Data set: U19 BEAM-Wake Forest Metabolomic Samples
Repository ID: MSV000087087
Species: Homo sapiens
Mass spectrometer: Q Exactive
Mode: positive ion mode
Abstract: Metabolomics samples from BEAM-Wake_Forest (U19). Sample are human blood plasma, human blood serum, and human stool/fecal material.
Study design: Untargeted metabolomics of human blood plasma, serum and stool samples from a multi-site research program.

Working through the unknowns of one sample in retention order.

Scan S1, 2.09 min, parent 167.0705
167.0704 = 0.11 = C9H11O3+ (precursor)
151.0756 = 0.05
149.0963 = 0.10
141.0915 = 0.09
141.0550 = 0.23 = C7H9O3+ (loss of C2H2)
139.0758 = 0.36 = C8H11O2+ (loss of CO)
125.0599 = 0.06 = C7H9O2+ (loss of C2H2O)
123.0806 = 0.12 = C8H11O+ (loss of CO2)
121.0651 = 0.05 = C8H9O+ (loss of CH2O2)
120.0810 = 0.06
111.0806 = 0.32 = C7H11O+ (loss of C2O2)
111.0442 = 0.12 = C6H7O2+ (loss of C3H4O)
109.0650 = 0.22 = C7H9O+ (loss of C2H2O2)
109.0286 = 0.10 = C6H5O2+ (loss of C3H6O)
107.0856 = 0.13
102.9703 = 0.09
99.0441 = 0.07 = C5H7O2+ (loss of C4H4O)
95.0856 = 0.08 = C7H11+ (loss of C2O3)
95.0491 = 0.05 = C6H7O+ (loss of C3H4O2)
93.0700 = 0.15 = C7H9+ (loss of C2H2O3)
89.0598 = 0.09
84.9598 = 1.00
83.0857 = 0.14 = C6H11+ (loss of C3O3)
81.0701 = 0.08 = C6H9+ (loss of C3H2O3)
79.0544 = 0.06 = C6H7+ (loss of C3H4O3)
69.0338 = 0.08 = C4H5O+ (loss of C5H6O2)
55.0548 = 0.05 = C4H7+
55.0184 = 0.21 = C3H3O+
Interpretation: The ion is C9H11O3+.

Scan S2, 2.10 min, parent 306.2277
243.1591 = 0.25 = C13H23O4+ (loss of C2H9NO)
243.0654 = 0.14
225.1484 = 0.32 = C13H21O3+ (loss of C2H11NO2)
207.1386 = 0.34 = C13H19O2+ (loss of C2H13NO3)
188.0711 = 0.28
181.0976 = 0.24
167.0815 = 0.13
153.0912 = 0.17 = C9H13O2+
143.1070 = 0.62 = C8H15O2+
143.0707 = 0.12 = C7H11O3+
139.0393 = 0.28 = C7H7O3+
137.0603 = 0.14 = C8H9O2+
126.0916 = 0.31 = C7H12NO+
125.0963 = 0.20 = C8H13O+
123.0444 = 0.26 = C7H7O2+
116.0708 = 0.30 = C5H10NO2+
113.0598 = 0.13 = C6H9O2+
112.0870 = 0.35
111.0807 = 0.30 = C7H11O+
109.0649 = 0.16 = C7H9O+
101.0598 = 0.15 = C5H9O2+
95.0492 = 0.22 = C6H7O+
87.0443 = 0.24 = C4H7O2+
86.0965 = 0.68 = C5H12N+
85.0649 = 0.17 = C5H9O+
84.0809 = 0.35 = C5H10N+
72.0811 = 0.16 = C4H10N+
70.0654 = 1.00 = C4H8N+
Interpretation: Ion formula probably C15H32NO5+. A better scan would help confirm this.

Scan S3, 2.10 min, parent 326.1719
326.1728 = 0.11 = C15H24N3O5+ (precursor)
280.1660 = 0.13 = C14H22N3O3+ (loss of CH2O2)
268.1204 = 0.09
222.1129 = 0.06 = C12H16NO3+
213.1599 = 0.19 = C11H21N2O2+
211.1442 = 0.04
199.1233 = 0.08 = C13H15N2+
185.1653 = 0.47 = C10H21N2O+
183.1499 = 0.09 = C10H19N2O+
166.0976 = 0.06 = C8H12N3O+
137.0601 = 0.04 = C8H9O2+
136.0760 = 0.07 = C8H10NO+
133.0863 = 0.07 = C6H13O3+
130.0866 = 0.25 = C6H12NO2+
129.1026 = 0.05 = C6H13N2O+
120.0810 = 0.07 = C8H10N+
116.0708 = 1.00 = C5H10NO2+
110.0715 = 0.06 = C5H8N3+
91.8882 = 0.04
89.0598 = 0.11 = C4H9O2+
88.0394 = 0.06 = C3H6NO2+
87.0441 = 0.06 = C4H7O2+
86.0965 = 0.54 = C5H12N+
84.0809 = 0.46 = C5H10N+
81.0337 = 0.05 = C5H5O+
73.0286 = 0.05 = C3H5O2+
72.0811 = 0.28 = C4H10N+
70.0654 = 0.32 = C4H8N+
Interpretation: Likely formula C15H23N3O5 ([M+H]+, ion C15H24N3O5+). A better scan would help confirm this.

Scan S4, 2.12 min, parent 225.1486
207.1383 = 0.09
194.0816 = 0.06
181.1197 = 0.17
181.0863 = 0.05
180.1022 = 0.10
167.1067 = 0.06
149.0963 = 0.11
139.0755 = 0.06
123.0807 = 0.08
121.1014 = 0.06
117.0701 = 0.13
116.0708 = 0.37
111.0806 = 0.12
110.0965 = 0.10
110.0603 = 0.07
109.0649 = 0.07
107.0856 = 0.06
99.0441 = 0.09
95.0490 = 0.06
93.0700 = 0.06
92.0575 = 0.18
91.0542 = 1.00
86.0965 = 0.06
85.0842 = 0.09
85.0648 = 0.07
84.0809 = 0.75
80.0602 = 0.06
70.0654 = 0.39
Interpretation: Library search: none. No formula scored well. Fragments with one fitting formula: 149.0963 C10H13O+, 139.0755 C8H11O2+, 123.0807 C8H11O+, 121.1014 C9H13+, 111.0806 C7H11O+, 109.0649 C7H9O+, 107.0856 C8H11+, 99.0441 C5H7O2+, 95.0490 C6H7O+, 93.0700 C7H9+, 91.0542 C7H7+, 86.0965 C5H12N+, 85.0648 C5H9O+.

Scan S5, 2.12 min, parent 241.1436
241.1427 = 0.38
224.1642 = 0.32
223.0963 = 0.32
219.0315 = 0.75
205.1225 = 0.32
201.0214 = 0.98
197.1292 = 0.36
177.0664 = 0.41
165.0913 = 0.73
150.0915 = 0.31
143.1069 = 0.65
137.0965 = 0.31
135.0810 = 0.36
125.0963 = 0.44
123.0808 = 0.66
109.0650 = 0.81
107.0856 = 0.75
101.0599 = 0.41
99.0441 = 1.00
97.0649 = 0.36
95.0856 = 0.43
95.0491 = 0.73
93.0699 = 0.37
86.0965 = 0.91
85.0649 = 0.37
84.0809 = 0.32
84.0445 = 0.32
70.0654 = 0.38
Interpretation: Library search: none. No formula scored well. Losses from the precursor: 2 H2O to 205.1225, C6H10O4 to 95.0856. Fragments with one fitting formula: 165.0913 C10H13O2+, 143.1069 C8H15O2+, 137.0965 C9H13O+, 135.0810 C9H11O+, 125.0963 C8H13O+, 123.0808 C8H11O+, 109.0650 C7H9O+, 107.0856 C8H11+, 101.0599 C5H9O2+, 99.0441 C5H7O2+, 97.0649 C6H9O+, 95.0856 C7H11+, 95.0491 C6H7O+, 93.0699 C7H9+, 86.0965 C5H12N+, 85.0649 C5H9O+, 84.0809 C5H10N+, 70.0654 C4H8N+.

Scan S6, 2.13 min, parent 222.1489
222.1490 = 0.77 = C13H20NO2+ (precursor)
200.9728 = 0.09
187.1332 = 0.06
182.9622 = 0.04
177.9565 = 0.05
177.0549 = 0.04
173.1286 = 0.06
169.1228 = 0.06 = C10H17O2+ (loss of C3H3N)
165.0914 = 0.05 = C10H13O2+ (loss of C3H7N)
163.1227 = 0.08
155.9748 = 0.08
151.1119 = 0.05 = C10H15O+ (loss of C3H5NO)
137.9644 = 0.05
137.1158 = 0.08
136.1125 = 0.62 = C9H14N+ (loss of C4H6O2)
127.1232 = 0.06
117.0701 = 0.08 = C9H9+
116.0708 = 0.42 = C5H10NO2+
110.0967 = 0.08 = C7H12N+
109.0650 = 0.05 = C7H9O+
91.0542 = 1.00 = C7H7+
87.0441 = 0.35 = C4H7O2+
84.0809 = 0.70 = C5H10N+
81.0701 = 0.06 = C6H9+
80.0603 = 0.08
73.0286 = 0.04 = C3H5O2+
70.0654 = 0.36 = C4H8N+
59.0496 = 0.05 = C3H7O+
Interpretation: The ion is C13H20NO2+. A better scan would help confirm this.

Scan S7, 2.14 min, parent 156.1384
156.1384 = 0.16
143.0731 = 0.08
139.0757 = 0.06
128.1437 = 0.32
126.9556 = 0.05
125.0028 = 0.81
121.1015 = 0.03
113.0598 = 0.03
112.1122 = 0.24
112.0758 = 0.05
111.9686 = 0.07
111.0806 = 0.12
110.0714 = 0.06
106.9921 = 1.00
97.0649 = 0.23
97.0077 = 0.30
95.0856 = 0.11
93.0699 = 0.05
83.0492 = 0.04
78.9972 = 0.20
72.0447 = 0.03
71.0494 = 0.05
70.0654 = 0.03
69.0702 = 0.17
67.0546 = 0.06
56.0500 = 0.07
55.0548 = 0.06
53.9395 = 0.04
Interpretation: The ion is C9H18NO+. Some main peaks are unassigned, so the spectrum may be mixed.

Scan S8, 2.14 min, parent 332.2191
316.1303 = 0.03
283.0963 = 0.02
270.1239 = 0.03
205.0977 = 0.02
201.1239 = 0.09 = C9H17N2O3+
188.0711 = 0.05
187.1445 = 0.08 = C9H19N2O2+
174.1322 = 0.03
173.1288 = 0.40 = C8H17N2O2+
168.0738 = 0.08
167.0705 = 1.00 = C9H11O3+
149.0599 = 0.02
143.1182 = 0.03
138.0635 = 0.05
137.0601 = 0.95 = C8H9O2+
132.0812 = 0.02
130.0656 = 0.04
129.1025 = 0.03
128.1072 = 0.03
120.0810 = 0.02
116.0709 = 0.02
101.0710 = 0.07 = C4H9N2O+
86.0965 = 0.08 = C5H12N+
84.0809 = 0.03
84.0445 = 0.03
74.0603 = 0.04 = C3H8NO+
72.0811 = 0.08 = C4H10N+
70.0654 = 0.03
Interpretation: Likely formula C15H29N3O5 ([M+H]+, ion C15H30N3O5+).
Structure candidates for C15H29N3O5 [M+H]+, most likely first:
Thr-Val-Leu, CC(C)CC(NC(=O)C(NC(=O)C(N)C(C)O)C(C)C)C(=O)O 0.16
Thr-Val-Ile, CCC(C)C(NC(=O)C(NC(=O)C(N)C(C)O)C(C)C)C(=O)O 0.09
something else 0.75

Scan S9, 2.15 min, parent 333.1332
316.1309 = 0.02
283.0962 = 0.02
270.1233 = 0.03
201.1240 = 0.04
188.0710 = 0.07
187.1443 = 0.03
174.1321 = 0.03
173.1288 = 0.16
168.0738 = 0.10
167.0704 = 1.00 = C9H11O3+
161.0598 = 0.02
151.0756 = 0.02
143.1182 = 0.04
138.0634 = 0.07
137.0601 = 0.97 = C8H9O2+
132.0810 = 0.02
130.0655 = 0.05
129.1024 = 0.02
128.1073 = 0.02
123.0442 = 0.02
120.0810 = 0.02
116.0707 = 0.02
101.0711 = 0.03
86.0965 = 0.05
84.0810 = 0.03
84.0445 = 0.03
72.0811 = 0.05
70.0654 = 0.03
Interpretation: The ion is C18H21O6+. A better scan would help confirm this.

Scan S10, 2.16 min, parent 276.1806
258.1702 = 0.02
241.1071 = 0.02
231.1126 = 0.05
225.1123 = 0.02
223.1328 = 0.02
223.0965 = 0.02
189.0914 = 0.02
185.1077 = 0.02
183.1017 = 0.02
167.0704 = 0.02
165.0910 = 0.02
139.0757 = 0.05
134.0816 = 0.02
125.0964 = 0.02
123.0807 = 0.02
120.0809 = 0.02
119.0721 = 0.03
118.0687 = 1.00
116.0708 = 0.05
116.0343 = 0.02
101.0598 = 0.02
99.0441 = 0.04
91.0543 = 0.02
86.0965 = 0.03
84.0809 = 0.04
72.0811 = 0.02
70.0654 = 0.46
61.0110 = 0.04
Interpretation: Likely formula C13H25NO5 ([M+H]+, ion C13H26NO5+). Some main peaks are unassigned, so the spectrum may be mixed.

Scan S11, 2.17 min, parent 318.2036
265.1434 = 0.05
231.1704 = 0.02
209.1176 = 0.02
202.1270 = 0.02
201.1239 = 0.19 = C9H17N2O3+
187.1079 = 0.09 = C8H15N2O3+
174.1321 = 0.08
173.1287 = 1.00 = C8H17N2O2+
173.0924 = 0.02
160.1159 = 0.04
159.1128 = 0.44 = C7H15N2O2+
158.0447 = 0.02
143.1181 = 0.02
132.1023 = 0.02
128.1073 = 0.04 = C7H14NO+
120.0810 = 0.04
118.0865 = 0.05 = C5H12NO2+
116.0708 = 0.06 = C5H10NO2+
114.0916 = 0.04 = C6H12NO+
99.0441 = 0.04 = C5H7O2+
95.0492 = 0.03
87.0998 = 0.03
87.0554 = 0.15 = C3H7N2O+
86.0965 = 0.38 = C5H12N+
84.0810 = 0.04
72.0811 = 0.16 = C4H10N+
70.0655 = 0.04 = C4H8N+
60.0449 = 0.10 = C2H6NO+
Interpretation: Tentatively Ser-Val-Leu, CC(C)CC(NC(=O)C(NC(=O)C(N)CO)C(C)C)C(=O)O or a related isomer (C14H27N3O5, [M+H]+). Class: Carboxylic acids and derivatives.
Structure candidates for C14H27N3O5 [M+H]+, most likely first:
Ser-Val-Ile, CCC(C)C(NC(=O)C(NC(=O)C(N)CO)C(C)C)C(=O)O 0.20
Ser-Val-Leu, CC(C)CC(NC(=O)C(NC(=O)C(N)CO)C(C)C)C(=O)O 0.15
Ser-Leu-Val, CC(C)CC(NC(=O)C(N)CO)C(=O)NC(C(=O)O)C(C)C 0.07
something else 0.58

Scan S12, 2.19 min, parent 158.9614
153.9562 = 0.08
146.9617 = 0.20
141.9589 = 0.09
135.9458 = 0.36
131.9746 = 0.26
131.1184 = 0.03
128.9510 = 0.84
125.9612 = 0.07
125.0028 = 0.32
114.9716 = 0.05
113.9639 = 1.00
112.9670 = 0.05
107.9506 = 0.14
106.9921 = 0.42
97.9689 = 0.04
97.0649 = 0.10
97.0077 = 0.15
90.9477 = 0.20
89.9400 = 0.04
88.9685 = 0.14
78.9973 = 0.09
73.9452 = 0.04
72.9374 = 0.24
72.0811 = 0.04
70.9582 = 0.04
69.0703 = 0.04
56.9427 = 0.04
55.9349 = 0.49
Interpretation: Reads as inorganic or metal-containing ion.

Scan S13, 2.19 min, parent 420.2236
262.1284 = 0.07 = C11H20NO6+
244.1186 = 0.08 = C11H18NO5+
207.1129 = 0.09
170.0600 = 0.11 = C11H8NO+
163.0754 = 0.07 = C10H11O2+
159.0918 = 0.12
137.0603 = 0.07 = C8H9O2+
136.0760 = 0.12
130.0866 = 0.13
130.0653 = 0.10
129.1026 = 0.14
127.0870 = 0.07
127.0393 = 0.10 = C6H7O3+
120.0809 = 0.21
116.0707 = 0.16
110.0716 = 0.19
95.0492 = 0.08 = C6H7O+
91.8890 = 0.10
91.0544 = 0.08 = C7H7+
86.0965 = 0.83
85.0842 = 0.07
85.0285 = 0.08 = C4H5O2+
84.0809 = 1.00
84.0445 = 0.14
82.0652 = 0.07
74.0603 = 0.12
72.0811 = 0.21
70.0654 = 0.41
Interpretation: Ion formula probably C19H34NO9+. A better scan would help confirm this.

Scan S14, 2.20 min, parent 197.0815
197.0813 = 0.11 = C10H13O4+ (precursor)
181.0860 = 0.03
180.0738 = 0.05
179.0705 = 0.34 = C10H11O3+ (loss of H2O)
163.0752 = 0.01
153.0911 = 0.01
152.0424 = 0.09
151.0754 = 0.04 = C9H11O2+ (loss of CH2O2)
151.0391 = 1.00 = C8H7O3+ (loss of C2H6O)
149.0598 = 0.02
137.0965 = 0.01
137.0601 = 0.02
135.0807 = 0.02
126.0633 = 0.03
125.0600 = 0.30 = C7H9O2+ (loss of C3H4O2)
111.0442 = 0.02
110.0364 = 0.02
99.0440 = 0.02
95.0492 = 0.03
74.0320 = 0.01
73.0287 = 0.29 = C3H5O2+
55.0183 = 0.03
Interpretation: Tentatively beta-Hydroxypropiovanillone, COc1cc(C(=O)CCO)ccc1O (C10H12O4, [M+H]+). Class: Organooxygen compounds.
Structure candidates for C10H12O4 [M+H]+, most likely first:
beta-Hydroxypropiovanillone, COc1cc(C(=O)CCO)ccc1O 0.57
3-hydroxy-1-(3-hydroxy-4-methoxyphenyl)propan-1-one, COc1ccc(C(=O)CCO)cc1O 0.03
something else 0.40

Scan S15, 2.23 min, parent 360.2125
325.0714 = 0.05
283.0602 = 0.12
242.1502 = 0.09 = C11H20N3O3+
228.1345 = 0.09 = C10H18N3O3+
225.1233 = 0.08 = C11H17N2O3+
215.1392 = 0.11 = C10H19N2O3+
208.0972 = 0.06
197.1292 = 0.09 = C10H17N2O2+
183.1133 = 0.08 = C9H15N2O2+
169.1334 = 0.05 = C9H17N2O+
163.0388 = 0.10 = C9H7O3+
147.0443 = 0.13 = C9H7O2+
137.0238 = 0.09 = C7H5O3+
131.1182 = 0.12 = C6H15N2O+
131.0707 = 0.07 = C6H11O3+
130.0868 = 0.05 = C6H12NO2+
120.0810 = 0.11 = C8H10N+
118.0864 = 0.15 = C5H12NO2+
116.0708 = 0.12 = C5H10NO2+
102.0550 = 0.06 = C4H8NO2+
87.0998 = 0.07
87.0441 = 0.37 = C4H7O2+
86.0965 = 1.00 = C5H12N+
84.0809 = 0.12 = C5H10N+
84.0445 = 0.09 = C4H6NO+
81.0336 = 0.17 = C5H5O+
72.0811 = 0.20 = C4H10N+
70.0654 = 0.12 = C4H8N+
Interpretation: Likely formula C16H29N3O6 ([M+H]+, ion C16H30N3O6+). A better scan would help confirm this.
Structure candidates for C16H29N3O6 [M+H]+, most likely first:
Glu-Ile-Val, CCC(C)C(NC(=O)C(N)CCC(=O)O)C(=O)NC(C(=O)O)C(C)C 0.25
Glu-Leu-Val, CC(C)CC(NC(=O)C(N)CCC(=O)O)C(=O)NC(C(=O)O)C(C)C 0.06
something else 0.69
